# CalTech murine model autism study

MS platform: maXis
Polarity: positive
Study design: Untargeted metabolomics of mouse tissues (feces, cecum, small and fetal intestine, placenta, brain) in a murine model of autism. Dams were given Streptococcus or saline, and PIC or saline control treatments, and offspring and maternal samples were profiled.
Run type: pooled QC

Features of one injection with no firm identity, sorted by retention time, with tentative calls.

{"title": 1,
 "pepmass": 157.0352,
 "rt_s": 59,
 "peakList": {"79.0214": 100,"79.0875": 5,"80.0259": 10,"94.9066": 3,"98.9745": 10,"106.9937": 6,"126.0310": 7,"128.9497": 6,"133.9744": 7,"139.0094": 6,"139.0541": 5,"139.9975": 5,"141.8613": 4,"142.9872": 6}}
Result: Composition C4H13O2S2+; not identified further. This scan alone may not settle the call. (p = 0.92).
Fragment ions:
  79.0214 C2H7OS+ (C2H6OS lost)

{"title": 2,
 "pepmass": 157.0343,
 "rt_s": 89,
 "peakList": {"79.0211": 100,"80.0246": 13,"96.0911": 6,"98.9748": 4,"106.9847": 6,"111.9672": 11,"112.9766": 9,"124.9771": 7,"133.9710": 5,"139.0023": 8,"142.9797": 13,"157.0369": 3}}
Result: Composition C4H13O2S2+; not identified further. This scan alone may not settle the call. (p = 0.93).
Fragment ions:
  79.0211 C2H7OS+ (C2H6OS lost)

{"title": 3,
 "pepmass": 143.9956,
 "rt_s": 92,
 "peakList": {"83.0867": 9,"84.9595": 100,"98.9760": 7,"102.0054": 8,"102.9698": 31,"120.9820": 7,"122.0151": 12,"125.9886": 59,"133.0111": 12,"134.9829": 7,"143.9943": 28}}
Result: Likely inorganic or metal-containing ion. (p = 0.80)

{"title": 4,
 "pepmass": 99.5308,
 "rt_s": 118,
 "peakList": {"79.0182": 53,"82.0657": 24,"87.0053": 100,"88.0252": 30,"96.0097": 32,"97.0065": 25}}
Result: No annotation.

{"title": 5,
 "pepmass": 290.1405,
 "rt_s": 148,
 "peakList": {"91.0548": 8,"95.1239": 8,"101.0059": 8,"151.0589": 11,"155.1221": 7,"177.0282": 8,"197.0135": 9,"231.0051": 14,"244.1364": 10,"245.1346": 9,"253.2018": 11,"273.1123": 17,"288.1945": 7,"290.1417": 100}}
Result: Losses from the precursor: NH3 to 273.1123, CH2O2 to 244.1364. Low-mass fragments fit 91.0548 C7H7+. Commonly read as 91.0548 (benzyl or tropylium), though other structures fit.

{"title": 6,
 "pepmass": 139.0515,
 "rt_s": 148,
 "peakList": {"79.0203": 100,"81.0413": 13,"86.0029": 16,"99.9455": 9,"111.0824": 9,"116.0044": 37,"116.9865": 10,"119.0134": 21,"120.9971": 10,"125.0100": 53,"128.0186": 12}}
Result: Best ion formula, uncertain: C9H8Na+. This ion alone may not settle the call. Much of the strong signal is not assigned to this ion.

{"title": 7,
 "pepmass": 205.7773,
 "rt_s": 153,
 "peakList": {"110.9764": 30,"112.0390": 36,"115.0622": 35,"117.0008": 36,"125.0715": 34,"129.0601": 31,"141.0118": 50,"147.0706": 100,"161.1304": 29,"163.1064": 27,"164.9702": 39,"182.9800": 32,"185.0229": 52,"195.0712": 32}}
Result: No annotation.

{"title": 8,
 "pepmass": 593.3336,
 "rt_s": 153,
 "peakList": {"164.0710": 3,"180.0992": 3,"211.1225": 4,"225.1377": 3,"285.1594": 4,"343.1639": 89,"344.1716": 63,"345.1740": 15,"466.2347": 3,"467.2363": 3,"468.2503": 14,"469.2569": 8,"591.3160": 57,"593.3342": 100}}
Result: Likely formula C33H44N4O6 ([M+H]+, ion C33H45N4O6+). Likely class: Tetrapyrroles and derivatives. (p = 0.85).
Fragment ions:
  211.1225 C14H15N2+
  285.1594 C17H21N2O2+
  343.1639 C19H23N2O4+
  469.2569 C28H37O6+
  593.3342 C33H45N4O6+ precursor
Structure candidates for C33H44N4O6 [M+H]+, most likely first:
  12% CCC1=C(C)C(=O)NC1CC1=NC(=Cc2[nH]c(CC3NC(=O)C(CC)C3C)c(C)c2CCC(=O)O)C(CCC(=O)O)=C1C (in silico)
  4% CCC=C(C)C(Cc1[nH]c(C=C2N=C(CC3NC(=O)C(C)=C3CC)C(C)=C2CCC(=O)O)c(CCC(=O)O)c1C)NC=O
  84% not listed

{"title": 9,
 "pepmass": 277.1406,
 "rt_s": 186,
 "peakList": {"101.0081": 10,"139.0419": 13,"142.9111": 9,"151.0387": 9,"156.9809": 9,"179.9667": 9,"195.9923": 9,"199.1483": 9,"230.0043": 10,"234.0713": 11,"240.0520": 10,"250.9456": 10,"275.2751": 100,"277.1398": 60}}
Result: Best ion formula, uncertain: C14H22NaO4+. This ion alone may not settle the call. Much of the strong signal is not assigned to this ion.

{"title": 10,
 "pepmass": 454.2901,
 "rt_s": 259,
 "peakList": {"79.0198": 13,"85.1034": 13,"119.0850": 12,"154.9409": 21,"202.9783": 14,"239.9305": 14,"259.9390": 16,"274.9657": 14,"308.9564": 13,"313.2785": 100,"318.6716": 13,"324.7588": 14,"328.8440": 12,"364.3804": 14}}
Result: Composition C21H45NO7P+; not identified further. This scan alone may not settle the call. Much of the strong signal is not assigned to this ion.

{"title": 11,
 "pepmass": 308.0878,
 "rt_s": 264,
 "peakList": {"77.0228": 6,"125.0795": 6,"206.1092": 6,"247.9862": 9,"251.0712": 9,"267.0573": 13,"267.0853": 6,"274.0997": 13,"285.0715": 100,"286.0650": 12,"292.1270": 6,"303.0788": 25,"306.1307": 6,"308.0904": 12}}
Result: Losses from the precursor: H2S to 274.0997. Low-mass fragments fit 77.0228 C2H5O3+.

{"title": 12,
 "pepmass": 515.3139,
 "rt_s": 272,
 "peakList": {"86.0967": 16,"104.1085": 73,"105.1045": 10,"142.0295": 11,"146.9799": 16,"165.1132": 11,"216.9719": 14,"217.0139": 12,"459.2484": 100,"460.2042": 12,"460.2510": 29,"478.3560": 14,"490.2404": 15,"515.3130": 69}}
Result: Losses from the precursor: C4H8 to 459.2484. Low-mass fragments fit 86.0967 C5H12N+. Commonly read as 86.0967 (leucine or isoleucine immonium), though other structures fit.

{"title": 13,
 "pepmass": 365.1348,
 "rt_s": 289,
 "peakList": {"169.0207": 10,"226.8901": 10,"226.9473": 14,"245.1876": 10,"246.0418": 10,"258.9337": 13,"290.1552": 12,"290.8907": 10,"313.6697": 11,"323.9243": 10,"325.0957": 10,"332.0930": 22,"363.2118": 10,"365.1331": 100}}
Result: Best ion formula, uncertain: C20H22NaO5+. This ion alone may not settle the call.

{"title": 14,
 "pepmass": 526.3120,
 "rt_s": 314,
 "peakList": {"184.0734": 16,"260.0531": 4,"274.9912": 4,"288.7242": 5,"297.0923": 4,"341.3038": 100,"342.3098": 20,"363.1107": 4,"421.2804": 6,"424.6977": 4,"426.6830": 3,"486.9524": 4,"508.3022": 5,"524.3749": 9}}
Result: Probably LPS 18:0, C24H48NO9P, as [M+H]+. (p = 0.75).
Fragment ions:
  184.0734 C5H15NO4P+
  341.3038 C21H41O3+
  508.3022 C24H47NO8P+ (H2O lost)

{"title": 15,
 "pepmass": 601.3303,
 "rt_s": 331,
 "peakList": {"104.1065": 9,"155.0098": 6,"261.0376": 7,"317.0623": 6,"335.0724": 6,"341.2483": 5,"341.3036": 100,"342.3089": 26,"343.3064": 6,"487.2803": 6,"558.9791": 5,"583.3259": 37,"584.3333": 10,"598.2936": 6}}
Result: Probably LPI 18:0, C27H53O12P, as [M+H]+. (p = 0.88).
Fragment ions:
  155.0098 C3H8O5P+
  335.0724 C9H20O11P+
  341.3036 C21H41O3+
  487.2803 C25H44O7P+
  583.3259 C27H52O11P+ (H2O lost)

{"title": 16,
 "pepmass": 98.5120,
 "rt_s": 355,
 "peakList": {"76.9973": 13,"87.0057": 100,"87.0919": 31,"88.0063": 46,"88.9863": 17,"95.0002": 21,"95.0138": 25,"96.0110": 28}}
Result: No confident match or formula.

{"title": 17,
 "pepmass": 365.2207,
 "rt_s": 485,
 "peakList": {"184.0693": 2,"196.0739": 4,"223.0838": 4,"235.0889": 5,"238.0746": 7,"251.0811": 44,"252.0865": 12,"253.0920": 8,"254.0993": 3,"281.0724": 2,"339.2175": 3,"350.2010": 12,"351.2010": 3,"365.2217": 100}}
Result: Likely formula C23H28N2O2 ([M+H]+, ion C23H29N2O2+). This scan alone may not settle the call. (p = 0.74).
Fragment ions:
  196.0739 C13H10NO+
  251.0811 C15H11N2O2+
  365.2217 C23H29N2O2+ precursor
Structure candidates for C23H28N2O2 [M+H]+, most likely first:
  4% CCCCNc1ccc(N(C)CCCC)c2c1C(=O)c1ccccc1C2=O (in silico)
  3% 1-(methylamino)-4-(octylamino)anthracene-9,10-dione, CCCCCCCCNc1ccc(NC)c2c1C(=O)c1ccccc1C2=O
  3% CC(C)CNc1ccc(N(C)CC(C)C)c2c1C(=O)c1ccccc1C2=O (in silico)
  90% not listed

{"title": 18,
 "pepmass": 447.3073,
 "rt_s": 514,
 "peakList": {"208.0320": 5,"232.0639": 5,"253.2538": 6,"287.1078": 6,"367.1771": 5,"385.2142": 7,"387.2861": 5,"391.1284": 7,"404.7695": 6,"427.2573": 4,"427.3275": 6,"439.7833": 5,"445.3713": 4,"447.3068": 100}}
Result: Best ion formula, uncertain: C25H44NaO5+. This ion alone may not settle the call.

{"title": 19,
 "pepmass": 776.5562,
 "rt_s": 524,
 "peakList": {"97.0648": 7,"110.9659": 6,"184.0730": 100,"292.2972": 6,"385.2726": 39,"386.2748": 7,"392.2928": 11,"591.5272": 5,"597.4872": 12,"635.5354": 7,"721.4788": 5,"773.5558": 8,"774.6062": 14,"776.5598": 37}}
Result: Best ion formula, uncertain: C45H79NO7P+. Likely class: Glycerophospholipids. (p = 0.83).
Fragment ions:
  97.0648 C6H9O+
  184.0730 C5H15NO4P+
  292.2972 C20H38N+
  776.5598 C45H79NO7P+ precursor

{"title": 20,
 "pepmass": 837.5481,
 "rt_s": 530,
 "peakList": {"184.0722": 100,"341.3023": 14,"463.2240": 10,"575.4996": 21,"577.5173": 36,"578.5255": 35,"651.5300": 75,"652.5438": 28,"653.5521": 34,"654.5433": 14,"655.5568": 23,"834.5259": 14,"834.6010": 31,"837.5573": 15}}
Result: Probably PS 40:6, C46H78NO10P, as [M+H]+. What was isolated is the M+1 isotope of that ion. (p = 0.72)

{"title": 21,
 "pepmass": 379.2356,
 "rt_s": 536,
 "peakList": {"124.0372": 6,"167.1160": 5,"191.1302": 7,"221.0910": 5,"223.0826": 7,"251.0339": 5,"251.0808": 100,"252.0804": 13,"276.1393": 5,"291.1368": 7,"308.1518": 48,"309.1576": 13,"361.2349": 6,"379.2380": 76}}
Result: Likely formula C24H30N2O2 ([M+H]+, ion C24H31N2O2+). This scan alone may not settle the call. (p = 0.78).
Fragment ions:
  251.0808 C15H11N2O2+
  276.1393 C19H18NO+
  291.1368 C20H19O2+ (C4H12N2 lost)
  379.2380 C24H31N2O2+ precursor
Structure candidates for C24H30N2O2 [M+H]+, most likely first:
  14% 1,4-bis(pentylamino)anthracene-9,10-dione, CCCCCNc1ccc(NCCCCC)c2c1C(=O)c1ccccc1C2=O
  3% CCCCCNc1ccc(NCCC(C)C)c2c1C(=O)c1ccccc1C2=O (in silico)
  83% not listed

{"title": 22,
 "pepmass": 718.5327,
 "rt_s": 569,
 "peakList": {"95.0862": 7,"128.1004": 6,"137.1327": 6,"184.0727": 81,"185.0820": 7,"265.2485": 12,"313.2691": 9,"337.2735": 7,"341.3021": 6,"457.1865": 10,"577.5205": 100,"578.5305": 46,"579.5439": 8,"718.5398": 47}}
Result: Best ion formula, uncertain: C39H77NO8P+. Likely class: Glycerophospholipids. (p = 0.87).
Fragment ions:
  95.0862 C7H11+
  137.1327 C10H17+
  184.0727 C5H15NO4P+
  185.0820 C9H13O4+
  337.2735 C21H37O3+
  341.3021 C21H41O3+
  577.5205 C37H69O4+
  578.5305 C33H73NO4P+
  718.5398 C39H77NO8P+ precursor

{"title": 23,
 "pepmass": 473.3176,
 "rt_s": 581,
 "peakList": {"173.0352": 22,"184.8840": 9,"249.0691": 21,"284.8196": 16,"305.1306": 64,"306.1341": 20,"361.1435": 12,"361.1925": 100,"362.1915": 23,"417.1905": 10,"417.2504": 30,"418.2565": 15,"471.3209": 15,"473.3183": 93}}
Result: Likely formula C29H45O3P ([M+H]+, ion C29H46O3P+). Likely class: Benzene and substituted derivatives. This scan alone may not settle the call. (p = 0.88).
Fragment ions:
  173.0352 C7H10O3P+
  305.1306 C17H22O3P+
  361.1925 C21H30O3P+
  473.3183 C29H46O3P+ precursor
Structure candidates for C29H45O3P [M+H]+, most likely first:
  22% CC(C)(C)c1ccc(OP(C)(=O)Oc2ccc(C(C)(C)C)cc2C(C)(C)C)c(C(C)(C)C)c1
  12% bis(2,4-ditert-butylphenyl) methyl phosphite, COP(Oc1ccc(C(C)(C)C)cc1C(C)(C)C)Oc1ccc(C(C)(C)C)cc1C(C)(C)C
  10% Cc1cc(C(C)(C)C)c(OP(O)Oc2ccc(C(C)(C)C)cc2C(C)(C)C)c(C(C)(C)C)c1
  56% not listed

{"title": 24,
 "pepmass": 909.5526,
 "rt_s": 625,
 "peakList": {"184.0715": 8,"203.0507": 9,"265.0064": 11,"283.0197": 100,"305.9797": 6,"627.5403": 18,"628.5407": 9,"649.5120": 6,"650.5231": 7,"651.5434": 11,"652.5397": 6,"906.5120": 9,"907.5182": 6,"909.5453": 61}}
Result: A weak lead: PI 38:4, C47H83O13P, [M+Na]+. This scan alone may not settle the call. (p = 0.68).
Fragment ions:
  203.0507 C6H12NaO6+
  627.5403 C36H77NaO4P+
  909.5453 C47H83NaO13P+ precursor

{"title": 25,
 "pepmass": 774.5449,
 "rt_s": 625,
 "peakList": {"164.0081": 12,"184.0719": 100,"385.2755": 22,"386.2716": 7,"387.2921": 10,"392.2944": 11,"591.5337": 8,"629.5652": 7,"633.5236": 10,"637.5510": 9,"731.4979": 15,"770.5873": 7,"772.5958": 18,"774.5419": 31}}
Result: Best ion formula, uncertain: C45H77NO7P+. (p = 0.58).
Fragment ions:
  184.0719 C5H15NO4P+
  591.5337 C38H71O4+
  633.5236 C43H69O3+
  731.4979 C43H72O7P+ (C2H5N lost)
  774.5419 C45H77NO7P+ precursor

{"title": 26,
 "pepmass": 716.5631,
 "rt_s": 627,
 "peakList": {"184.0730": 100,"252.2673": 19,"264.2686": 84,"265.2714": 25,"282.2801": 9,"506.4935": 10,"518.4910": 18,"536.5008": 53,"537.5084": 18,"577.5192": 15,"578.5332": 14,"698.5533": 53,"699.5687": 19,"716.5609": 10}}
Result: Losses from the precursor: H2O to 698.5533, C6H12O6 to 536.5008. Candidate ion formulas, none certain: C47H74NO4+ (score 0.34, explains 76%).

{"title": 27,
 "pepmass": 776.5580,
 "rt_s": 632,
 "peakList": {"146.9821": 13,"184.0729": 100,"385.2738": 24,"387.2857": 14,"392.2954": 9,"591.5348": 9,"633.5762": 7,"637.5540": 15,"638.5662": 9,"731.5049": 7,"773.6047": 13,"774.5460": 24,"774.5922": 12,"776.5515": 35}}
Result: Best ion formula, uncertain: C45H79NO7P+. This scan alone may not settle the call. (p = 0.81).
Fragment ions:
  184.0729 C5H15NO4P+
  385.2738 C25H37O3+
  387.2857 C25H39O3+
  392.2954 C27H38NO+
  591.5348 C38H71O4+
  637.5540 C43H73O3+
  731.5049 C43H72O7P+ (C2H7N lost)

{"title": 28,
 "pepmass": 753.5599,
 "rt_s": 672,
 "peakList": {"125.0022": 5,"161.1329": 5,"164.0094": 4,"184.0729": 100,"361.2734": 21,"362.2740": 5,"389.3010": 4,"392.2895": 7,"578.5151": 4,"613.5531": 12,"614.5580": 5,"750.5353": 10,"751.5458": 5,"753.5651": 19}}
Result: Best ion formula, uncertain: C43H79NO7P+. What was isolated is the M+1 isotope of that ion. (p = 0.72)

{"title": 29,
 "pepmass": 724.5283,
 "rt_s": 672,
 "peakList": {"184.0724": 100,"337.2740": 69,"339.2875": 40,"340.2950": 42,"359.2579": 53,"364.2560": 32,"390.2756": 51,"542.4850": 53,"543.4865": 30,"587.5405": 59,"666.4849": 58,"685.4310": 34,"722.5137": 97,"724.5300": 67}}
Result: Best ion formula, uncertain: C41H75NO7P+. This scan alone may not settle the call. (p = 0.78).
Fragment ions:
  184.0724 C5H15NO4P+
  337.2740 C21H37O3+
  339.2875 C21H39O3+
  359.2579 C23H35O3+
  543.4865 C33H68O3P+
  587.5405 C39H71O3+
  666.4849 C38H69NO6P+ (C3H6O lost)
  724.5300 C41H75NO7P+ precursor

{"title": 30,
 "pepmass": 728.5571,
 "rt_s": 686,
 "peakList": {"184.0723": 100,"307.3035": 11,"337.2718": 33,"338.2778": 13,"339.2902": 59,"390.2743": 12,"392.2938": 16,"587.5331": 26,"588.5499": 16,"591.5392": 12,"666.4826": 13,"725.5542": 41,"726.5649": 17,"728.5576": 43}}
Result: Best ion formula, uncertain: C41H79NO7P+. (p = 0.80).
Fragment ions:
  184.0723 C5H15NO4P+
  337.2718 C21H37O3+
  339.2902 C21H39O3+
  390.2743 C20H41NO4P+
  588.5499 C35H75NO3P+
  666.4826 C38H69NO6P+ (C3H10O lost)
  728.5576 C41H79NO7P+ precursor

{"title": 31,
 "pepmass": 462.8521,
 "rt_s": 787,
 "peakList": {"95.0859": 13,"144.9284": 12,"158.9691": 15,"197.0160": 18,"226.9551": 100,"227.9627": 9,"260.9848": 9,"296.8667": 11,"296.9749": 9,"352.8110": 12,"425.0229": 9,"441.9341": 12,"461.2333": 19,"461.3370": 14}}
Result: Likely inorganic or metal-containing ion. This scan alone may not settle the call. (p = 0.72)
